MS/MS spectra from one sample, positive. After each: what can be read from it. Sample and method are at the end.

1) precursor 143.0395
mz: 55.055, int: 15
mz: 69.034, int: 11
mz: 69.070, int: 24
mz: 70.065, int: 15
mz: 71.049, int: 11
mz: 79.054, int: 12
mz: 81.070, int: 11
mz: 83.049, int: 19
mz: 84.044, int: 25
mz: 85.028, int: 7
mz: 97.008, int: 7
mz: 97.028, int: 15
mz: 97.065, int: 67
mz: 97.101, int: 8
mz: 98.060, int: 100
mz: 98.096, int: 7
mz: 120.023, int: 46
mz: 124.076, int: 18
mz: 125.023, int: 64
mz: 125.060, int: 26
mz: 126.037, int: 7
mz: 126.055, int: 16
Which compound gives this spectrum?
Fragments with one fitting formula: 98.060 C5H8NO+, 97.065 C6H9O+, 84.044 C4H6NO+, 83.049 C5H7O+, 81.070 C6H9+, 79.054 C6H7+, 71.049 C4H7O+, 70.065 C4H8N+, 69.070 C5H9+, 69.034 C4H5O+. Commonly read as 84.044 (glutamate or glutamine fragment), though other structures fit. RT = 0.5 min

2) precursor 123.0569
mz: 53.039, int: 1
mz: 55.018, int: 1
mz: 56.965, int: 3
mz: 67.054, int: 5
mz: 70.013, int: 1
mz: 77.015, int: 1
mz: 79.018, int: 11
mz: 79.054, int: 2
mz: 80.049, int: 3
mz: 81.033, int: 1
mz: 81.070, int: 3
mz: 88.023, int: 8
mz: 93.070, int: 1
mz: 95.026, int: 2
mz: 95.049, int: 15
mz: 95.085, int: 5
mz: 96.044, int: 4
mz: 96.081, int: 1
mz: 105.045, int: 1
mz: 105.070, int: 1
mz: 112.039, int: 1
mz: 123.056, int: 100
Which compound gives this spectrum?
Precursor loses C2H4 to 95.026. Fragments with one fitting formula: 96.044 C5H6NO+, 95.049 C6H7O+, 80.049 C5H6N+, 79.054 C6H7+, 79.018 C5H3O+, 67.054 C5H7+, 53.039 C4H5+. RT = 0.5 min

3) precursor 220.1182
mz: 60.045, int: 38 C2H6NO+ loss of C7H12O4
mz: 82.065, int: 15 C5H8N+ loss of C4H10O5
mz: 85.065, int: 15 C5H9O+ loss of C4H9NO4
mz: 86.096, int: 22 C5H12N+ loss of C4H6O5
mz: 87.044, int: 29 C4H7O2+ loss of C5H11NO3
mz: 90.055, int: 44 C3H8NO2+ loss of C6H10O3
mz: 94.065, int: 19 C6H8N+ loss of C3H10O5
mz: 95.060, int: 52
mz: 113.060, int: 11 C6H9O2+ loss of C3H9NO3
mz: 125.060, int: 13 C7H9O2+ loss of C2H9NO3
mz: 132.102, int: 33 C6H14NO2+ loss of C3H4O3
mz: 139.075, int: 14 C8H11O2+ loss of CH7NO3
mz: 141.054, int: 16 C7H9O3+ loss of C2H9NO2
mz: 167.070, int: 18 C9H11O3+ loss of 2 H2O + NH3
mz: 173.128, int: 19
mz: 174.077, int: 15
mz: 175.087, int: 13
mz: 176.118, int: 100
mz: 185.081, int: 55 C9H13O4+ loss of H2O + NH3
mz: 202.107, int: 16 C9H16NO4+ loss of H2O
mz: 203.091, int: 16 C9H15O5+ loss of NH3
mz: 220.117, int: 40 C9H18NO5+ precursor
Best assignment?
The ion is C9H18NO5+. (p = 0.90). RT = 0.5 min

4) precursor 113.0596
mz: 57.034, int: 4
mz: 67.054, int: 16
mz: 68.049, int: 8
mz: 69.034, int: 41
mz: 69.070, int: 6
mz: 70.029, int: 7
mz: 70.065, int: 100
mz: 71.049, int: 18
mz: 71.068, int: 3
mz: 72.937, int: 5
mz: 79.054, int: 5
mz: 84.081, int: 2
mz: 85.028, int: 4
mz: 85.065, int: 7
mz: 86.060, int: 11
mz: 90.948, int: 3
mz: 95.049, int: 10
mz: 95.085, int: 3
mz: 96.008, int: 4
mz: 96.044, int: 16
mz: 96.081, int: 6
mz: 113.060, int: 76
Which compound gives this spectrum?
Precursor loses H2O to 95.049, C2H2O to 71.049, CH2O2 to 67.054. Fragments with one fitting formula: 95.049 C6H7O+, 85.065 C5H9O+, 71.049 C4H7O+, 70.029 C3H4NO+, 69.070 C5H9+, 69.034 C4H5O+, 68.049 C4H6N+, 67.054 C5H7+. RT = 0.4 min

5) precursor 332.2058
mz: 70.065, int: 5
mz: 72.081, int: 3
mz: 86.096, int: 10
mz: 105.033, int: 7 C7H5O+
mz: 116.070, int: 3
mz: 137.060, int: 4
mz: 149.060, int: 100 C9H9O2+ loss of C7H21NO4
mz: 150.063, int: 6
mz: 167.070, int: 6 C9H11O3+ loss of C7H19NO3
mz: 171.065, int: 3
mz: 216.087, int: 5 C9H14NO5+ loss of C7H16O
mz: 275.110, int: 6
mz: 296.160, int: 5
mz: 308.900, int: 3
mz: 332.207, int: 4 C16H30NO6+ precursor
What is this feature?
Tentative composition C16H30NO6+. This scan alone may not settle the call. (p = 0.66). RT = 0.6 min

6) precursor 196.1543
mz: 73.028, int: 3
mz: 87.044, int: 6 C4H7O2+ loss of C4H15NO2
mz: 89.060, int: 100 C4H9O2+ loss of C4H13NO2
mz: 90.063, int: 12
mz: 107.070, int: 8 C4H11O3+ loss of C4H11NO
mz: 109.065, int: 4
mz: 110.060, int: 6
mz: 113.964, int: 14
mz: 116.966, int: 3
mz: 131.974, int: 11
mz: 133.028, int: 2
mz: 133.086, int: 24 C6H13O3+ loss of C2H9NO
mz: 134.089, int: 5
mz: 137.060, int: 9
mz: 144.997, int: 6
mz: 151.039, int: 4
mz: 151.076, int: 3
mz: 151.096, int: 5 C6H15O4+ loss of C2H7N
mz: 165.054, int: 4
mz: 172.992, int: 13
mz: 178.085, int: 3
mz: 179.069, int: 3
Identity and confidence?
Tentatively 2-[2-(2-Ethoxyethoxy)ethoxy]ethanol, CCOCCOCCOCCO (C8H18O4, [M+NH4]+). (p = 0.52). RT = 0.5 min.
Ranked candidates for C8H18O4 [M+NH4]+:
  2-[2-(2-Ethoxyethoxy)ethoxy]ethanol, CCOCCOCCOCCO 52%
  none of these 48%

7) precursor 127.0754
mz: 53.039, int: 9 C4H5+ loss of C3H6O2
mz: 55.018, int: 7 C3H3O+ loss of C4H8O
mz: 55.054, int: 7 C4H7+ loss of C3H4O2
mz: 57.034, int: 9 C3H5O+ loss of C4H6O
mz: 67.054, int: 6 C5H7+ loss of C2H4O2
mz: 69.034, int: 5 C4H5O+ loss of C3H6O
mz: 71.049, int: 17 C4H7O+ loss of C3H4O
mz: 79.054, int: 12 C6H7+ loss of CH4O2
mz: 81.033, int: 38 C5H5O+ loss of C2H6O
mz: 81.070, int: 71 C6H9+ loss of CH2O2
mz: 82.065, int: 11
mz: 83.049, int: 90 C5H7O+ loss of C2H4O
mz: 85.028, int: 51 C4H5O2+ loss of C3H6
mz: 85.065, int: 20 C5H9O+ loss of C2H2O
mz: 99.044, int: 9 C5H7O2+ loss of C2H4
mz: 99.080, int: 21 C6H11O+ loss of CO
mz: 100.076, int: 9
mz: 109.028, int: 100
mz: 109.065, int: 28 C7H9O+ loss of H2O
mz: 110.024, int: 5
mz: 110.032, int: 7
mz: 127.075, int: 48 C7H11O2+ precursor
What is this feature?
Likely formula C7H10O2 ([M+H]+, ion C7H11O2+). (p = 0.80). RT = 0.5 min

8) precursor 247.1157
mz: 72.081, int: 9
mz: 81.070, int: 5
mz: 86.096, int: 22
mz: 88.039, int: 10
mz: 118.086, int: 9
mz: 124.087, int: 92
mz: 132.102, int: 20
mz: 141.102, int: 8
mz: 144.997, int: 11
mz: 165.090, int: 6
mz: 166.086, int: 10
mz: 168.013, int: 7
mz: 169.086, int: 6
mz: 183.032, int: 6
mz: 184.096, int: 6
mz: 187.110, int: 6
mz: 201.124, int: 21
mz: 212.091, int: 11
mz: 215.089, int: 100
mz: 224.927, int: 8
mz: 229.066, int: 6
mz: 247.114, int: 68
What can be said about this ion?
Precursor loses CH4O to 215.089. Fragments with one fitting formula: 124.087 C6H10N3+, 118.086 C5H12NO2+, 88.039 C3H6NO2+, 86.096 C5H12N+, 81.070 C6H9+, 72.081 C4H10N+. Commonly read as 86.096 (leucine or isoleucine immonium), though other structures fit. RT = 0.6 min

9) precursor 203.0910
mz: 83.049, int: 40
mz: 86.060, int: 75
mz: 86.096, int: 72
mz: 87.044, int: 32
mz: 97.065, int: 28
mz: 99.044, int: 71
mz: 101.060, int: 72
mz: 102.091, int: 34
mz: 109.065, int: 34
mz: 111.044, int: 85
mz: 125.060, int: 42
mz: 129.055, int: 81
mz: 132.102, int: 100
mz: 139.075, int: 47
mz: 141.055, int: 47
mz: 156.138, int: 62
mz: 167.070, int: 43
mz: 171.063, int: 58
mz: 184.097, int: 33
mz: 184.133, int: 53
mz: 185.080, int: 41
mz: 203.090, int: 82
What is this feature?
Precursor loses H2O to 185.080, 2 H2O to 167.070, CH2O2 + H2O to 139.075. Fragments with one fitting formula: 141.055 C7H9O3+, 129.055 C6H9O3+, 125.060 C7H9O2+, 111.044 C6H7O2+, 109.065 C7H9O+, 101.060 C5H9O2+, 99.044 C5H7O2+, 97.065 C6H9O+, 87.044 C4H7O2+, 86.060 C4H8NO+, 83.049 C5H7O+. RT = 0.5 min

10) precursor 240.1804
mz: 89.060, int: 100 C4H9O2+ loss of C6H17NO3
mz: 90.063, int: 6
mz: 107.070, int: 5 C4H11O3+ (*OCCOCCO)
mz: 133.086, int: 44
mz: 134.089, int: 4
mz: 151.096, int: 5 C6H15O4+ (*OCCOCCOCCO)
mz: 177.112, int: 7 C8H17O4+ loss of C2H9NO
mz: 195.123, int: 66 C8H19O5+ loss of C2H7N
mz: 196.126, int: 3
Which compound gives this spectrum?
[M+NH4]+ of C10H22O5, probably 3,6,9,12-Tetraoxatetradecan-1-ol, CCOCCOCCOCCOCCO. Class: Organooxygen compounds. (p = 0.73). RT = 0.5 min.
Ranked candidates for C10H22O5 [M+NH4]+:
  3,6,9,12-Tetraoxatetradecan-1-ol, CCOCCOCCOCCOCCO 73%
  none of these 27%

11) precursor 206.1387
mz: 58.065, int: 11 C3H8N+ loss of C6H12O4
mz: 74.024, int: 8 C2H4NO2+ loss of C7H16O2
mz: 76.076, int: 100 C3H10NO+ loss of C6H10O3
mz: 85.065, int: 7 C5H9O+ loss of C4H11NO3
mz: 87.044, int: 7 C4H7O2+ loss of C5H13NO2
mz: 95.049, int: 8 C6H7O+ loss of C3H13NO3
mz: 95.060, int: 29
mz: 99.044, int: 11 C5H7O2+ loss of C4H13NO2
mz: 102.055, int: 26 C4H8NO2+ (*C(=O)NCCCO)
mz: 103.075, int: 7 C5H11O2+ (*C(O)C(C)(C)CO)
mz: 120.081, int: 35 C8H10N+ loss of CH10O4
mz: 125.060, int: 8 C7H9O2+ loss of C2H11NO2
mz: 128.107, int: 16 C7H14NO+ loss of C2H6O3
mz: 142.122, int: 15 C8H16NO+ loss of CH2O2 + H2O
mz: 147.044, int: 6
mz: 162.102, int: 47
mz: 166.086, int: 13
mz: 170.117, int: 17 C9H16NO2+ loss of 2 H2O
mz: 171.065, int: 13
mz: 174.113, int: 7 C8H16NO3+ loss of CH4O
mz: 188.128, int: 44 C9H18NO3+ loss of H2O
mz: 206.138, int: 83 C9H20NO4+ precursor
Annotation?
[M+H]+ of C9H19NO4, probably Dexpanthenol, CC(C)(CO)C(O)C(=O)NCCCO. Class: Fatty Acyls. (p = 0.80). RT = 0.5 min.
Ranked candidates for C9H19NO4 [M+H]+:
  Dexpanthenol, CC(C)(CO)C(O)C(=O)NCCCO 80%
  none of these 20%

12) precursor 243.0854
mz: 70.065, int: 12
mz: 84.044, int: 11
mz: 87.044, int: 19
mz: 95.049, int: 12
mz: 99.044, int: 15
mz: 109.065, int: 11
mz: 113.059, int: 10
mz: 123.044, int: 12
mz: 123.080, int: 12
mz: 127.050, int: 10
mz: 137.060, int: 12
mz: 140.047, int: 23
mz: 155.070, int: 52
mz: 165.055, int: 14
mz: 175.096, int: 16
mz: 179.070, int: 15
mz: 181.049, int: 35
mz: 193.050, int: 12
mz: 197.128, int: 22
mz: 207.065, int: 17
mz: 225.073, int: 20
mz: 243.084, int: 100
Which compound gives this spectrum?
Precursor loses 2 H2O to 207.065, CH2O2 + H2O to 179.070. Fragments with one fitting formula: 155.070 C8H11O3+, 137.060 C8H9O2+, 127.050 C5H7N2O2+, 123.080 C8H11O+, 123.044 C7H7O2+, 113.059 C6H9O2+, 109.065 C7H9O+, 99.044 C5H7O2+, 95.049 C6H7O+, 87.044 C4H7O2+, 84.044 C4H6NO+, 70.065 C4H8N+. Commonly read as 84.044 (glutamate or glutamine fragment), 70.065 (proline immonium), though other structures fit. RT = 0.5 min

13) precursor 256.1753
mz: 70.065, int: 3
mz: 81.070, int: 2
mz: 87.044, int: 4
mz: 89.060, int: 100 C4H9O2+ (*CCOCCO)
mz: 99.044, int: 5 C5H7O2+ loss of C5H19NO4
mz: 107.070, int: 4
mz: 115.075, int: 4
mz: 133.086, int: 64 C6H13O3+ (*CCOCCOCCO)
mz: 134.089, int: 2
mz: 151.096, int: 7 C6H15O4+ (*OCCOCCOCCO)
mz: 175.097, int: 3
mz: 177.112, int: 11 C8H17O4+ (*CCOCCOCCOCCO)
mz: 195.124, int: 5
mz: 215.017, int: 4
mz: 238.107, int: 3
mz: 239.103, int: 3
mz: 239.149, int: 84 C10H23O6+ loss of NH3
mz: 240.152, int: 5
Identity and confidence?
[M+NH4]+ of C10H22O6, probably pentaethylene glycol, OCCOCCOCCOCCOCCO. (p = 0.90). RT = 0.5 min.
Ranked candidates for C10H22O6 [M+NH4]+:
  pentaethylene glycol, OCCOCCOCCOCCOCCO 90%
  none of these 10%

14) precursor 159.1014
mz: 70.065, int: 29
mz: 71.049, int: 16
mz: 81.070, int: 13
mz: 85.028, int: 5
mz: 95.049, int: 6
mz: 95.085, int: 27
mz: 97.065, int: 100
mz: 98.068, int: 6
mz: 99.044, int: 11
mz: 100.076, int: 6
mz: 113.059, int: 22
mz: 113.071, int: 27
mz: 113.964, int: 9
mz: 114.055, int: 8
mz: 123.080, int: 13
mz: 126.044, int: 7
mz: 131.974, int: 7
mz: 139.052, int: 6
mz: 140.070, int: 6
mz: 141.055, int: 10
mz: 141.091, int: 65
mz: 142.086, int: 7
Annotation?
Precursor loses H2O to 141.091, 2 H2O to 123.080, C2H6O to 113.059, CH2O2 + H2O to 95.085. Fragments with one fitting formula: 141.091 C8H13O2+, 114.055 C5H8NO2+, 113.071 C5H9N2O+, 113.059 C6H9O2+, 100.076 C5H10NO+, 99.044 C5H7O2+, 97.065 C6H9O+, 95.085 C7H11+, 85.028 C4H5O2+, 81.070 C6H9+, 71.049 C4H7O+. RT = 0.5 min

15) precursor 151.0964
mz: 89.060, int: 100 C4H9O2+ loss of C2H6O2
mz: 90.063, int: 3
mz: 91.054, int: 3
mz: 95.085, int: 4
mz: 100.024, int: 3
mz: 105.070, int: 4
mz: 106.037, int: 2
mz: 107.070, int: 4 C4H11O3+ loss of C2H4O
mz: 108.039, int: 4
mz: 108.081, int: 2
mz: 109.065, int: 3
mz: 110.060, int: 3
mz: 123.044, int: 2
mz: 123.080, int: 10
mz: 124.076, int: 4
mz: 128.019, int: 7
mz: 132.102, int: 5
mz: 133.065, int: 3
mz: 133.076, int: 3
mz: 133.086, int: 2
mz: 151.096, int: 5 C6H15O4+ precursor
Best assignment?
Tentatively Triethylene glycol, OCCOCCOCCO (C6H14O4, [M+H]+). (p = 0.52). RT = 0.5 min.
Ranked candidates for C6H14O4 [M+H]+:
  Triethylene glycol, OCCOCCOCCO 52%
  none of these 48%

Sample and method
Source given for the study: built environment
Mass spectrometer: Q Exactive
Preparation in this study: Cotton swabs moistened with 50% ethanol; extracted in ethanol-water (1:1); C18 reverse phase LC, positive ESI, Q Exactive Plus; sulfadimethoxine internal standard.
Sample metadata: method: C18 positive ESI Q Exactive Plus; extract: 50% ethanol; material: metal surface swab; surface location: floor_addIfOfficeOrLab; setting: teaching building
Study: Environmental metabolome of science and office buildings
Tags: built environment
MassIVE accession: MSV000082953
